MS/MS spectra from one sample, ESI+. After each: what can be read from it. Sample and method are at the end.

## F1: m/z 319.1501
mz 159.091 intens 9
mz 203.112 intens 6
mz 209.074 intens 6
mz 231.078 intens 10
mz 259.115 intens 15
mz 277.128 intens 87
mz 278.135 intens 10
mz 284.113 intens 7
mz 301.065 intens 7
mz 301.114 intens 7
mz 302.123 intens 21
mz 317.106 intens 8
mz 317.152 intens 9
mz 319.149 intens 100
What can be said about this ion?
Neutral losses: NH3 to 302.123. Tentative formulas, best first: C13H23N2O7+ (48% of fragment height); C14H27N2O2S2+ (56% of fragment height). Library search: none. Observed at 111 s.

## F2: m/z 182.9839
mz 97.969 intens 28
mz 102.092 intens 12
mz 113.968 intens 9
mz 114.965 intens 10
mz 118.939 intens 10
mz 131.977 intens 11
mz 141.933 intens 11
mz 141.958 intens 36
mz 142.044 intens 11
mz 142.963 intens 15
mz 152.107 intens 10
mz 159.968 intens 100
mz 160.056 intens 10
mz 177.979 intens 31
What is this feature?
Likely inorganic or metal-containing ion. Confidence 0.80. Observed at 112 s.

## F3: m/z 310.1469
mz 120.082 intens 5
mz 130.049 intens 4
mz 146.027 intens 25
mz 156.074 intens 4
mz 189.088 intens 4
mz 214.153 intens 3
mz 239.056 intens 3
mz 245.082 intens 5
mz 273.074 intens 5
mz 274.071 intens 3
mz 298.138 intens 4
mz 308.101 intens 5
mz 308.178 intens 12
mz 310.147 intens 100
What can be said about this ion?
Fragments with one fitting formula: 130.049 C5H8NO3+. Formula: undetermined. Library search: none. Observed at 113 s.

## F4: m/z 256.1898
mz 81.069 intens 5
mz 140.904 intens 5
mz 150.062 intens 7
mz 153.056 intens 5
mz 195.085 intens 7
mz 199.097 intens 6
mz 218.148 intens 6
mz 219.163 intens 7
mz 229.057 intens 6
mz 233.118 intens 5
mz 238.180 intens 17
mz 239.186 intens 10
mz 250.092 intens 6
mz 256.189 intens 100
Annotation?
Ion formula probably C14H26NO3+. Observed at 113 s.

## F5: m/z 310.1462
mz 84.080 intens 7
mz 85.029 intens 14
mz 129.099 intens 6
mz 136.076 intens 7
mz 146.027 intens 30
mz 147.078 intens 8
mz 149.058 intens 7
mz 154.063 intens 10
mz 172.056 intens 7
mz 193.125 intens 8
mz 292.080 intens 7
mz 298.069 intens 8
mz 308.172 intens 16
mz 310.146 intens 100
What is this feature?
Fragments with one fitting formula: 136.076 C8H10NO+, 84.080 C5H10N+. Commonly read as 136.076 (tyrosine immonium), 84.080 (lysine or pipecolate immonium), though other structures fit. Formula: undetermined. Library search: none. Observed at 114 s.

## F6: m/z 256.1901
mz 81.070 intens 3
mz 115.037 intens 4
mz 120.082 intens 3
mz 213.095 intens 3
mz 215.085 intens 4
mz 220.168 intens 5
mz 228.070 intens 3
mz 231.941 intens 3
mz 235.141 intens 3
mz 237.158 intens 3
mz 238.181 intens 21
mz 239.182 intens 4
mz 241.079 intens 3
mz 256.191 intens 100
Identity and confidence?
Ion formula probably C14H26NO3+. Observed at 115 s.

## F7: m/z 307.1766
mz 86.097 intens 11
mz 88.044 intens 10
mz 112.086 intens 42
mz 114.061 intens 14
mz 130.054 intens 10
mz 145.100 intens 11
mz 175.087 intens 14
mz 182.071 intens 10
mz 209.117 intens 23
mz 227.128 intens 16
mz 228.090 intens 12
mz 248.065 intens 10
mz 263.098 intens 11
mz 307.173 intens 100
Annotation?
Fragments with one fitting formula: 112.086 C5H10N3+, 86.097 C5H12N+. Commonly read as 86.097 (leucine or isoleucine immonium), though other structures fit. Formula: undetermined. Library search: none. Observed at 115 s.

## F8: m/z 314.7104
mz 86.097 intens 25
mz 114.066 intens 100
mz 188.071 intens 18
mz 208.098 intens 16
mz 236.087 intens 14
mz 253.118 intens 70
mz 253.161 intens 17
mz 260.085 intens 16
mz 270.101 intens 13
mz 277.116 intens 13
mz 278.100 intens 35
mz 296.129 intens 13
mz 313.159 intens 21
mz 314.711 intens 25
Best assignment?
Fragments with one fitting formula: 86.097 C5H12N+. Commonly read as 86.097 (leucine or isoleucine immonium), though other structures fit. Formula: undetermined. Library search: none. Observed at 120 s.

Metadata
Organism or sample type: Mus musculus
Acquired on: Bruker impact HD (Q-TOF)
Material: feces
Time: embryonic day 17.5
Data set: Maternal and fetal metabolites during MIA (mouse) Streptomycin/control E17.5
